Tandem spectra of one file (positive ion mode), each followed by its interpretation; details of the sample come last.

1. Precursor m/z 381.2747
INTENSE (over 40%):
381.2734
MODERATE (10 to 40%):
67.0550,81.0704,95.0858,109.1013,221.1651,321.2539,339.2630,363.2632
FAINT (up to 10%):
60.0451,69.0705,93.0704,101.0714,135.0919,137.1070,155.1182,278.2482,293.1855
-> Tentative composition C21H37N2O4+. (p = 0.58). Collision energy 27.5.
Assigned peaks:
- 381.2734 C21H37N2O4+ precursor
- 363.2632 C21H35N2O3+ (loss of H2O)
- 339.2630 C19H35N2O3+ (loss of C2H2O)
- 321.2539 C19H33N2O2+ (loss of C2H4O2)
- 293.1855 C16H25N2O3+ (loss of C5H12O)
- 278.2482 C18H32NO+
- 221.1651 C13H21N2O+
- 155.1182 C8H15N2O+
- 137.1070 C8H13N2+
- 135.0919 C8H11N2+
- 109.1013 C8H13+
- 101.0714 C4H9N2O+
- 95.0858 C7H11+
- 93.0704 C7H9+
- 81.0704 C6H9+
- 69.0705 C5H9+
- 67.0550 C5H7+
- 60.0451 C2H6NO+

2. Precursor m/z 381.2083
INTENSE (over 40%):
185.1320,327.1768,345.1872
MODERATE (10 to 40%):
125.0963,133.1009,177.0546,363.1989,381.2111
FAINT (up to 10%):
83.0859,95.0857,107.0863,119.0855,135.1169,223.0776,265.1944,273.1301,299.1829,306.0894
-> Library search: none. Ranked ion formulas (unconfirmed): C21H33O4S+ (score 0.86, explains 87%). If C21H33O4S+: assigned ions: 363.1989 C21H31O3S+, 345.1872 C21H29O2S+, 327.1768 C21H27OS+, 299.1829 C20H27S+, 265.1944 C20H25+, 185.1320 C14H17+, 177.0546 C10H9O3+, 135.1169 C10H15+, 133.1009 C10H13+, 125.0963 C8H13O+, 119.0855 C9H11+, 107.0863 C8H11+, 95.0857 C7H11+, 83.0859 C6H11+. Losses from the precursor: H2O to 363.1989, 2 H2O to 345.1872, 3 H2O to 327.1768. Collision energy 27.5.

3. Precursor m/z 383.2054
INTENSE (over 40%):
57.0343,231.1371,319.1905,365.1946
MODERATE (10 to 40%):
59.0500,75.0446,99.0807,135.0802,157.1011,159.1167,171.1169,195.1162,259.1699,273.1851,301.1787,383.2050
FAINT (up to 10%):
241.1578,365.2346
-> Tentative composition C20H31O7+. (p = 0.69). Collision energy 27.5.
Assigned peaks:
- 383.2050 C20H31O7+ precursor
- 365.1946 C20H29O6+ (loss of H2O)
- 319.1905 C19H27O4+ (loss of CH2O2 + H2O)
- 273.1851 C18H25O2+
- 259.1699 C17H23O2+
- 241.1578 C17H21O+
- 231.1371 C15H19O2+
- 195.1162 C15H15+
- 171.1169 C13H15+
- 159.1167 C12H15+
- 157.1011 C12H13+
- 135.0802 C9H11O+
- 99.0807 C6H11O+
- 75.0446 C3H7O2+
- 59.0500 C3H7O+
- 57.0343 C3H5O+

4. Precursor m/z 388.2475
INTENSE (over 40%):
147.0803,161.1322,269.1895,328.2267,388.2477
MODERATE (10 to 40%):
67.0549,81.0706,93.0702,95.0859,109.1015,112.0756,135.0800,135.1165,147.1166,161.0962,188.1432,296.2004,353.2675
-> Tentative composition C23H34NO4+. (p = 0.80). Collision energy 27.5.
Assigned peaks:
- 388.2477 C23H34NO4+ precursor
- 328.2267 C21H30NO2+ (loss of C2H4O2)
- 296.2004 C20H26NO+ (loss of C3H8O3)
- 269.1895 C19H25O+
- 188.1432 C13H18N+
- 161.1322 C12H17+
- 161.0962 C11H13O+
- 147.1166 C11H15+
- 147.0803 C10H11O+
- 135.1165 C10H15+
- 135.0800 C9H11O+
- 112.0756 C6H10NO+
- 109.1015 C8H13+
- 95.0859 C7H11+
- 93.0702 C7H9+
- 81.0706 C6H9+
- 67.0549 C5H7+
Possible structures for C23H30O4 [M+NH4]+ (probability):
- CC(=O)Oc1ccc2c(c1)CCC1C2CCC2(C)C1CCC2(C)OC(C)=O: 0.09
- CC(=O)Oc1ccc(C)c2c1C1CCC3(C)C(OC(C)=O)CCC3C1CC2: 0.06
- CC(=O)Oc1ccc2c(c1)CCC1(C)C2CCC2(C)C(OC(C)=O)CCC21: 0.05
- none of these: 0.80

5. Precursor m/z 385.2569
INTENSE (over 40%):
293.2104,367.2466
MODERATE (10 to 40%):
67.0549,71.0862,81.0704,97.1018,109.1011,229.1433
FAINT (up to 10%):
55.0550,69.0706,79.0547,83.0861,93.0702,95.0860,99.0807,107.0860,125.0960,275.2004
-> Tentatively the lipid MG 18:3;O2 (C21H36O6, [M+H]+). (p = 0.59). Collision energy 27.5.
Assigned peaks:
- 367.2466 C21H35O5+ (loss of H2O)
- 293.2104 C18H29O3+ (loss of C3H8O3)
- 275.2004 C18H27O2+
- 229.1433 C12H21O4+
- 125.0960 C8H13O+
- 109.1011 C8H13+
- 107.0860 C8H11+
- 99.0807 C6H11O+
- 97.1018 C7H13+
- 95.0860 C7H11+
- 93.0702 C7H9+
- 81.0704 C6H9+
- 79.0547 C6H7+
- 71.0862 C5H11+
- 67.0549 C5H7+

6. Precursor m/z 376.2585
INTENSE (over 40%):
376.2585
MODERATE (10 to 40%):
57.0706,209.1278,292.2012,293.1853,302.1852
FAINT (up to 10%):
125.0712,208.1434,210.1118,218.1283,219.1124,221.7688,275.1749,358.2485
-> [M+H]+ of C21H33N3O3, probably CC(C)(C)C(=O)Nc1cc(NC(=O)C(C)(C)C)cc(NC(=O)C(C)(C)C)c1. (p = 0.74). Collision energy 27.5.
Assigned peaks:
- 376.2585 C21H34N3O3+ precursor
- 302.1852 C17H24N3O2+ (loss of C4H10O)
- 293.1853 C16H25N2O3+ (loss of C5H9N)
- 292.2012 C16H26N3O2+ (loss of C5H8O)
- 275.1749 C16H23N2O2+
- 219.1124 C12H15N2O2+
- 218.1283 C12H16N3O+
- 210.1118 C11H16NO3+
- 209.1278 C11H17N2O2+
- 57.0706 C4H9+
Possible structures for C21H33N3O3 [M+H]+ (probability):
- CC(C)(C)C(=O)Nc1cc(NC(=O)C(C)(C)C)cc(NC(=O)C(C)(C)C)c1: 0.74
- none of these: 0.26

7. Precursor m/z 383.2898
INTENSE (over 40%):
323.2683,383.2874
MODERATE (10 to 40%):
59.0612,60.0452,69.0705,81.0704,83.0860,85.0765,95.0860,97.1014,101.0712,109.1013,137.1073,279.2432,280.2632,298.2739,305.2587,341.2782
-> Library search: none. No confident formula. Losses from the precursor: C2H4O2 to 323.2683. Small ions: 137.1073 C8H13N2+, 109.1013 C8H13+, 101.0712 C4H9N2O+, 97.1014 C7H13+, 95.0860 C7H11+, 85.0765 C4H9N2+, 83.0860 C6H11+, 81.0704 C6H9+, 69.0705 C5H9+. Collision energy 27.5.

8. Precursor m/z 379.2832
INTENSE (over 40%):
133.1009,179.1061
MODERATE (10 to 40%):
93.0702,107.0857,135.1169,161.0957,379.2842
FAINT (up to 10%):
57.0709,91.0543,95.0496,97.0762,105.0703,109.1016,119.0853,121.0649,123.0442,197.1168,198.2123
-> C23H39O4+; most likely C23H38O4 as [M+H]+. No structure assigned. (p = 0.81). Collision energy 27.5.
Assigned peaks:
- 379.2842 C23H39O4+ precursor
- 179.1061 C11H15O2+
- 161.0957 C11H13O+
- 135.1169 C10H15+
- 133.1009 C10H13+
- 123.0442 C7H7O2+
- 121.0649 C8H9O+
- 107.0857 C8H11+
- 93.0702 C7H9+
Possible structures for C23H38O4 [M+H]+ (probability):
- CCCCCCCCCCCC(=O)OC1CC(C)(C)C2=CC(=O)OC2(C)C1 (in silico): 0.19
- none of these: 0.81

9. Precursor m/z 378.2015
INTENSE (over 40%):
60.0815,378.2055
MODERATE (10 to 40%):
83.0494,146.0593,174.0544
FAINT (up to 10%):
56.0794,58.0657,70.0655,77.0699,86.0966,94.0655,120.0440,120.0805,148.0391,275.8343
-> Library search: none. No confident formula. Small ions: 120.0805 C8H10N+, 83.0494 C5H7O+, 70.0655 C4H8N+, 60.0815 C3H10N+, 58.0657 C3H8N+. Collision energy 27.5.

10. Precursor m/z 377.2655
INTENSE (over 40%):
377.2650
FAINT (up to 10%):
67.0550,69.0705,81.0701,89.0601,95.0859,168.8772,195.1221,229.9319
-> Tentative composition C21H38NaO4+. (p = 0.62). Collision energy 27.5.
Assigned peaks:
- 377.2650 C21H38NaO4+ precursor
- 95.0859 C7H11+
- 81.0701 C6H9+
- 69.0705 C5H9+
- 67.0550 C5H7+

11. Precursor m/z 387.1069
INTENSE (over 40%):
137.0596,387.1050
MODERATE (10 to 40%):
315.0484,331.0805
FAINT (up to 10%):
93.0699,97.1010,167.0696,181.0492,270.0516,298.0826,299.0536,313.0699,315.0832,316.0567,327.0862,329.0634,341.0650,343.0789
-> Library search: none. No confident formula. Losses from the precursor: C2H6O to 341.0650, C2H4O2 to 327.0862. Small ions: 97.1010 C7H13+, 93.0699 C7H9+. Collision energy 27.5.

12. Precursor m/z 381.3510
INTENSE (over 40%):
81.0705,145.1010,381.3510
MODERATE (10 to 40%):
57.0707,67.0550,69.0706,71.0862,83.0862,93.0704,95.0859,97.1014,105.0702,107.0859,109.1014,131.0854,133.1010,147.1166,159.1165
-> C28H45+; most likely C28H48O2 as [M+H-2H2O]+. No structure assigned. Class: Steroids and steroid derivatives. (p = 0.83). Collision energy 27.5.
Assigned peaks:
- 381.3510 C28H45+ precursor
- 159.1165 C12H15+
- 147.1166 C11H15+
- 145.1010 C11H13+
- 133.1010 C10H13+
- 131.0854 C10H11+
- 109.1014 C8H13+
- 107.0859 C8H11+
- 105.0702 C8H9+
- 97.1014 C7H13+
- 95.0859 C7H11+
- 93.0704 C7H9+
- 83.0862 C6H11+
- 81.0705 C6H9+
- 71.0862 C5H11+
- 69.0706 C5H9+
- 67.0550 C5H7+
- 57.0707 C4H9+
Possible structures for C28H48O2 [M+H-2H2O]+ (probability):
- CC(C)C(C)CCC(C)C1CCC2C3C(O)C=C4CC(O)CCC4(C)C3CCC12C: 0.10
- none of these: 0.90

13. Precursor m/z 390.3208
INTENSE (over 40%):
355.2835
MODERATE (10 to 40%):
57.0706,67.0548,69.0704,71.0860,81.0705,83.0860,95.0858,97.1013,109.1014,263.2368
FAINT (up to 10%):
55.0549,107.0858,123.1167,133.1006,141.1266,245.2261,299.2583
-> Tentatively the lipid MG 18:1;O (C21H40O5, [M+NH4]+). (p = 0.69). Collision energy 27.5.
Assigned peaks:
- 355.2835 C21H39O4+ (loss of H2O + NH3)
- 299.2583 C18H35O3+ (loss of C3H9NO2)
- 263.2368 C18H31O+
- 245.2261 C18H29+
- 141.1266 C9H17O+
- 133.1006 C10H13+
- 123.1167 C9H15+
- 109.1014 C8H13+
- 107.0858 C8H11+
- 97.1013 C7H13+
- 95.0858 C7H11+
- 83.0860 C6H11+
- 81.0705 C6H9+
- 71.0860 C5H11+
- 69.0704 C5H9+
- 67.0548 C5H7+
- 57.0706 C4H9+
- 55.0549 C4H7+

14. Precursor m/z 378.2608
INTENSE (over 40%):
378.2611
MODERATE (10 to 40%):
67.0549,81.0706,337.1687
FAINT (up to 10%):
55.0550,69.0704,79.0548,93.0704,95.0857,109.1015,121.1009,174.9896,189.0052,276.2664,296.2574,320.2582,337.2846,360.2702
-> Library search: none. No confident formula. Small ions: 121.1009 C9H13+, 109.1015 C8H13+, 95.0857 C7H11+, 93.0704 C7H9+, 81.0706 C6H9+, 79.0548 C6H7+, 69.0704 C5H9+, 67.0549 C5H7+. Collision energy 27.5.

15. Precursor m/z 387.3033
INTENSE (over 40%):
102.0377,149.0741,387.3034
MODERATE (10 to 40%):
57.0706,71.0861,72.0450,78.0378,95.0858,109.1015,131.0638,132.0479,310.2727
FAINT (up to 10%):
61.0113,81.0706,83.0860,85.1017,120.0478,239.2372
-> C21H43N2O2S+; most likely C21H42N2O2S as [M+H]+. No structure assigned. (p = 0.78). Collision energy 27.5.
Assigned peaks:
- 387.3034 C21H43N2O2S+ precursor
- 239.2372 C16H31O+
- 149.0741 C5H13N2OS+
- 132.0479 C5H10NOS+
- 131.0638 C5H11N2S+
- 120.0478 C4H10NOS+
- 109.1015 C8H13+
- 102.0377 C4H8NS+
- 95.0858 C7H11+
- 85.1017 C6H13+
- 83.0860 C6H11+
- 81.0706 C6H9+
- 78.0378 C2H8NS+
- 72.0450 C3H6NO+
- 71.0861 C5H11+
- 61.0113 C2H5S+
- 57.0706 C4H9+
Possible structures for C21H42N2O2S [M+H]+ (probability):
- CCCCCCCCCCCCCCCC(=O)NCCC(=O)NCCS (in silico): 0.14
- none of these: 0.86

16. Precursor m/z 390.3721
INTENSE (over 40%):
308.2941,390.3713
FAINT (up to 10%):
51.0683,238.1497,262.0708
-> Tentative composition C26H48NO+. (p = 0.86). Collision energy 27.5.
Assigned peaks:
- 390.3713 C26H48NO+ precursor
- 308.2941 C20H38NO+ (loss of C6H10)

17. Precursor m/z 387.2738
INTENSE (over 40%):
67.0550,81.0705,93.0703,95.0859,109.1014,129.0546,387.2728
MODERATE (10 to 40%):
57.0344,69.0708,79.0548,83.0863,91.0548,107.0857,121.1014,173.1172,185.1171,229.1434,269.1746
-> C21H39O6+; most likely C21H38O6 as [M+H]+. No structure assigned. (p = 0.83). Collision energy 27.5.
Assigned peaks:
- 387.2728 C21H39O6+ precursor
- 269.1746 C15H25O4+
- 229.1434 C12H21O4+
- 185.1171 C10H17O3+
- 173.1172 C9H17O3+
- 129.0546 C6H9O3+
- 121.1014 C9H13+
- 109.1014 C8H13+
- 107.0857 C8H11+
- 95.0859 C7H11+
- 93.0703 C7H9+
- 91.0548 C7H7+
- 83.0863 C6H11+
- 81.0705 C6H9+
- 79.0548 C6H7+
- 69.0708 C5H9+
- 67.0550 C5H7+
- 57.0344 C3H5O+

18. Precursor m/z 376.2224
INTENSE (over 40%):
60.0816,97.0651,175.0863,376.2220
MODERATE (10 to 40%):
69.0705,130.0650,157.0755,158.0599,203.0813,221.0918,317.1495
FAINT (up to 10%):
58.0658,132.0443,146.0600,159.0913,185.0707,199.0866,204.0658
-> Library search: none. No confident formula. Losses from the precursor: C3H9N to 317.1495. Small ions: 159.0913 C10H11N2+, 157.0755 C10H9N2+, 130.0650 C9H8N+, 97.0651 C6H9O+, 69.0705 C5H9+. Collision energy 27.5.

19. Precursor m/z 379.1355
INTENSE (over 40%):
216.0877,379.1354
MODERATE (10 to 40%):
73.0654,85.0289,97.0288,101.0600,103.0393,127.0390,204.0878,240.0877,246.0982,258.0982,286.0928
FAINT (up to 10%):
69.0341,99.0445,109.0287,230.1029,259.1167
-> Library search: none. Ranked ion formulas (unconfirmed): C14H23N2O10+ (score 0.14, explains 95%). Small ions: 127.0390 C6H7O3+, 109.0287 C6H5O2+, 103.0393 C4H7O3+, 101.0600 C5H9O2+, 99.0445 C5H7O2+, 97.0288 C5H5O2+, 85.0289 C4H5O2+, 73.0654 C4H9O+, 69.0341 C4H5O+. Collision energy 27.5.

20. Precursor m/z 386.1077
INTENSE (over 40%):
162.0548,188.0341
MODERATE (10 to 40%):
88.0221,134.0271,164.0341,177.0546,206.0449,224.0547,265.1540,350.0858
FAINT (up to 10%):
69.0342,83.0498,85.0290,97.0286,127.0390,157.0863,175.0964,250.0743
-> C16H20NO10+; most likely C16H19NO10 as [M+H]+. No structure assigned. (p = 0.78). Collision energy 27.5.
Assigned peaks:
- 350.0858 C16H16NO8+ (loss of 2 H2O)
- 224.0547 C10H10NO5+
- 206.0449 C10H8NO4+
- 188.0341 C10H6NO3+
- 177.0546 C10H9O3+
- 175.0964 C8H15O4+
- 164.0341 C8H6NO3+
- 162.0548 C9H8NO2+
- 157.0863 C8H13O3+
- 127.0390 C6H7O3+
- 97.0286 C5H5O2+
- 85.0290 C4H5O2+
- 83.0498 C5H7O+
- 69.0342 C4H5O+
Possible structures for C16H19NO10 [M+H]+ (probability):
- O=C(O)CC1(O)C(=O)Nc2ccc(OC3OC(CO)C(O)C(O)C3O)cc21: 0.27
- Zeanoside C, O=C(O)CC1(O)C(=O)Nc2c(OC3OC(CO)C(O)C(O)C3O)cccc21: 0.16
- none of these: 0.57

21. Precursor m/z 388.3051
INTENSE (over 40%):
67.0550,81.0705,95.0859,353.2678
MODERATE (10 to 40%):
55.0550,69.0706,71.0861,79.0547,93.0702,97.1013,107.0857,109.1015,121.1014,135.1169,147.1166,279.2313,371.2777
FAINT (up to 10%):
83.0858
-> C21H42NO5+; most likely C21H38O5 as [M+NH4]+. No structure assigned. (p = 0.98). Collision energy 27.5.
Assigned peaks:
- 353.2678 C21H37O4+ (loss of H2O + NH3)
- 279.2313 C18H31O2+
- 147.1166 C11H15+
- 135.1169 C10H15+
- 121.1014 C9H13+
- 109.1015 C8H13+
- 107.0857 C8H11+
- 97.1013 C7H13+
- 95.0859 C7H11+
- 93.0702 C7H9+
- 83.0858 C6H11+
- 81.0705 C6H9+
- 79.0547 C6H7+
- 71.0861 C5H11+
- 69.0706 C5H9+
- 67.0550 C5H7+
- 55.0550 C4H7+

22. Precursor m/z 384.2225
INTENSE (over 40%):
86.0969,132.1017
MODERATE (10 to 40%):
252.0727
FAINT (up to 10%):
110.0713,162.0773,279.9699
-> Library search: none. Ranked ion formulas (unconfirmed): C16H34NO9+ (score 0.47, explains 57%). Small ions: 132.1017 C6H14NO2+, 86.0969 C5H12N+. Collision energy 27.5.

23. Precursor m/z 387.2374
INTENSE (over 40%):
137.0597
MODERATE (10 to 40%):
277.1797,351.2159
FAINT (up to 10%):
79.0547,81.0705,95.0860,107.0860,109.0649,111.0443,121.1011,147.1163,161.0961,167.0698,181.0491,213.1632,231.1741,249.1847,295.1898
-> C20H35O7+; most likely C20H34O7 as [M+H]+. No structure assigned. (p = 0.72). Collision energy 27.5.
Assigned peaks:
- 351.2159 C20H31O5+ (loss of 2 H2O)
- 277.1797 C17H25O3+
- 181.0491 C9H9O4+
- 137.0597 C8H9O2+
- 111.0443 C6H7O2+
- 95.0860 C7H11+
- 81.0705 C6H9+
Possible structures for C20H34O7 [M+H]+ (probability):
- CC1=C(C)C(O)(CCCCCCCCCCC(=O)OCC(O)CO)OC1=O (in silico): 0.15
- none of these: 0.85

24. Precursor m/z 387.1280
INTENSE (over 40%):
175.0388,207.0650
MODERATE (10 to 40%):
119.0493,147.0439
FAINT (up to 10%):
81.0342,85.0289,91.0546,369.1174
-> [M+H]+ of C17H22O10; probably Sinapoylhexoside, COc1cc(C=CC(=O)OC2OC(CO)C(O)C(O)C2O)cc(OC)c1O or a near isomer. (p = 0.78). Collision energy 27.5.
Assigned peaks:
- 369.1174 C17H21O9+ (loss of H2O)
- 207.0650 C11H11O4+
- 175.0388 C10H7O3+
- 147.0439 C9H7O2+
- 119.0493 C8H7O+
- 91.0546 C7H7+
Possible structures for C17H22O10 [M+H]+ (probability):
- COc1cc(C=CC(=O)OCC2OC(O)C(O)C(O)C2O)cc(OC)c1O: 0.11
- Sinapoylhexoside, COc1cc(C=CC(=O)OC2OC(CO)C(O)C(O)C2O)cc(OC)c1O: 0.10
- none of these: 0.79

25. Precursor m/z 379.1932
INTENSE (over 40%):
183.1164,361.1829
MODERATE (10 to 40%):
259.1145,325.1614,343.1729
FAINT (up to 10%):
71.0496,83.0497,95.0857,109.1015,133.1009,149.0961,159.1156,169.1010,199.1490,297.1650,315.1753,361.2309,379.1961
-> Tentative composition C21H31O4S+. (p = 0.70). Collision energy 27.5.
Assigned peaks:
- 379.1961 C21H31O4S+ precursor
- 361.1829 C21H29O3S+ (loss of H2O)
- 343.1729 C21H27O2S+ (loss of 2 H2O)
- 325.1614 C21H25OS+ (loss of 3 H2O)
- 259.1145 C16H19OS+
- 199.1490 C15H19+
- 183.1164 C14H15+
- 169.1010 C13H13+
- 149.0961 C10H13O+
- 133.1009 C10H13+
- 109.1015 C8H13+
- 95.0857 C7H11+
- 83.0497 C5H7O+
- 71.0496 C4H7O+
Possible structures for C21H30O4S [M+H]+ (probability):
- Tixocortol, CC12CCC(=O)C=C1CCC1C2C(O)CC2(C)C1CCC2(O)C(=O)CS: 0.33
- CC12CCC(=O)C(SCC(=O)O)=C1CCC1C2CCC2(C)C(O)CCC12: 0.11
- none of these: 0.56

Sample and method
Source given for the study: Oryza sativa
Mass spectrometer: Q Exactive
Project: Reference metabolome of Oryza sativa, several tissues, redundant spectra removed
